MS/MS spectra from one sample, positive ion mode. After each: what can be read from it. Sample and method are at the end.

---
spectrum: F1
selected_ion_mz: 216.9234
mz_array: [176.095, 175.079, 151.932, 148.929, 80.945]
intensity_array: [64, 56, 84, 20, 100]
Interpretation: Reads as inorganic or metal-containing ion. A better scan would help confirm this. Estimated probability 0.77. Retention time: 579 s.

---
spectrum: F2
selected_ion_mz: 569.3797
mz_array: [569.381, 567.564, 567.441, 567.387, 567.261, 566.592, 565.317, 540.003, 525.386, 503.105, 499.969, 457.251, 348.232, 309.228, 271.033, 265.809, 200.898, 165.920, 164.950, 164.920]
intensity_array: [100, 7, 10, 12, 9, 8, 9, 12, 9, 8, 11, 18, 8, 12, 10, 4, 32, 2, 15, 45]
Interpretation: Composition C33H54NaO6+; not identified further. This ion alone may not settle the call. Retention time: 583 s.

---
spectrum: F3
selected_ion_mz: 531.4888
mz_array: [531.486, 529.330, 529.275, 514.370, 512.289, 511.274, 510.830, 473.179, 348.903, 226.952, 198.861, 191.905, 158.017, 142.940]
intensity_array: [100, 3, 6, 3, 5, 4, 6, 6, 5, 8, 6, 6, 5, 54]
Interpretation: Composition C32H64N2NaO2+; not identified further. This ion alone may not settle the call. Retention time: 583 s.

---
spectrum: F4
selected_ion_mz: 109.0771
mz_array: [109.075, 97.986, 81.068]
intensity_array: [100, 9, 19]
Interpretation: Ion formula probably C6H9N2+. Possibly formed in the source. Retention time: 583 s.

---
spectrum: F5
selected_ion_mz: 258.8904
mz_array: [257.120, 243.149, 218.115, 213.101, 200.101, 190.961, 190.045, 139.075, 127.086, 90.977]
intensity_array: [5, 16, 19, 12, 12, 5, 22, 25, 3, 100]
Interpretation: Reads as salt cluster ion (CH5O4Cl2Na3K+). A better scan would help confirm this. Estimated probability 0.94. Retention time: 592 s.

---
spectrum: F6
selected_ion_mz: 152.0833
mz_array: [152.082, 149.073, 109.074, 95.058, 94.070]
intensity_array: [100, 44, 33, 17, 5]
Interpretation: Ion formula probably C7H10N3O+. A better scan would help confirm this. Retention time: 595 s.

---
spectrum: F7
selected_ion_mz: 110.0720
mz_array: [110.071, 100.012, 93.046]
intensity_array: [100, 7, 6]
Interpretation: Ion formula probably C5H8N3+. Retention time: 597 s.

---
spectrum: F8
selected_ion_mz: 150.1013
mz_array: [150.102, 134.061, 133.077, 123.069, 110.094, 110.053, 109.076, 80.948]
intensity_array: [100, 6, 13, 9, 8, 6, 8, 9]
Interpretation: Composition C8H12N3+; not identified further. A better scan would help confirm this. Retention time: 597 s.

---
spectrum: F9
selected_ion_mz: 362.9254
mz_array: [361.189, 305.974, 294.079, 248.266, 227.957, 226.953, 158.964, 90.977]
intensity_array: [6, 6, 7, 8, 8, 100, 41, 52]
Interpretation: Reads as inorganic or metal-containing ion. Estimated probability 0.80. Retention time: 597 s.

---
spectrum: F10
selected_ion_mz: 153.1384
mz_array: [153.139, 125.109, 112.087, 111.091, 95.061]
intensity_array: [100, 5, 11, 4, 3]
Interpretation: Composition C9H17N2+; not identified further. Estimated probability 1.00. Retention time: 597 s.
Fragment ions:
153.139: C9H17N2+ precursor
125.109: C7H13N2+ (loss of C2H4)
111.091: C6H11N2+ (loss of C3H6)
95.061: C5H7N2+ (loss of C4H10)

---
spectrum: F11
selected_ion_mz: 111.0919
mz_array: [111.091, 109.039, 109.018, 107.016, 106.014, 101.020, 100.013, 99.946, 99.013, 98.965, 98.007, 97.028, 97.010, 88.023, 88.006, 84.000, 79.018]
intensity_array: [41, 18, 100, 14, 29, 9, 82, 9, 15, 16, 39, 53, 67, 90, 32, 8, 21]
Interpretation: Ion formula probably C6H11N2+. Much of the strong signal is not assigned to this ion. Retention time: 598 s.

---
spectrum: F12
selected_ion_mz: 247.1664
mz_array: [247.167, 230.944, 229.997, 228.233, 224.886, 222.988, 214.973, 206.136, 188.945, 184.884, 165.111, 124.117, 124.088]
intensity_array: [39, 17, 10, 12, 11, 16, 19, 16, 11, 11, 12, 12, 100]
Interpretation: Ion formula probably C12H19N6+. A better scan would help confirm this. Retention time: 598 s.

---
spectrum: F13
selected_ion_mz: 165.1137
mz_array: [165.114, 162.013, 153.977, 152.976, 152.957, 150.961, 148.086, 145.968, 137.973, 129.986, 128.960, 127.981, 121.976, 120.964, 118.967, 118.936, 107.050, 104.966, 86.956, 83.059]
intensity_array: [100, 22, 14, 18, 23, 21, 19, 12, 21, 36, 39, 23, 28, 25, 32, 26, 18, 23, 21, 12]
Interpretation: Ion formula probably C8H13N4+. A better scan would help confirm this. Much of the strong signal is not assigned to this ion. Retention time: 598 s.

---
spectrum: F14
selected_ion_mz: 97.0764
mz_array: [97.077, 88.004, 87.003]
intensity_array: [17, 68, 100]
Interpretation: Ion formula probably C5H9N2+. Retention time: 599 s.

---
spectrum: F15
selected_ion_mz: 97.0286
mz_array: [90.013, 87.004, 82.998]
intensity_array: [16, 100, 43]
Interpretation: Ion formula probably C5H5O2+. Retention time: 600 s.

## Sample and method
Organism: Homo sapiens
MS platform: maXis
Clinical group: healthy
Method: C18 reverse phase, ESI positive, maXis
Extract: ethanol-water 1:1
Material: facial skin swab
Study: Shiseido skin samples
Tags: skin, beauty products
Repository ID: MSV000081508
